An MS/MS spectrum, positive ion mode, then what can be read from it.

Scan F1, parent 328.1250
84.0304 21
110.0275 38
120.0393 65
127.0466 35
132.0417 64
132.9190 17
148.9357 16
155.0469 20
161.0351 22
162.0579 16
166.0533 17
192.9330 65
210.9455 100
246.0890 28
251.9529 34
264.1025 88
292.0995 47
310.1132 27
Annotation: Mass differences fit H2O to 310.1132. RT = 0.5 min

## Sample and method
Species: Bacteroides thetaiotaomicron
Instrument: impact HD
Preparation in this study: Cultures in diluted BHI, anaerobic, 48 h; extracted with 50% methanol-water; UltiMate 3000 UPLC, Kinetex C18 column (50x2.1 mm, 1.7 um), Maxis Impact Q-TOF, ESI positive mode.
Strain: VPI-5482
Time: 48 h
Extract: 50% methanol-water
Setting: anaerobic
Treatment: chemical mixture
Medium: diluted BHI
Data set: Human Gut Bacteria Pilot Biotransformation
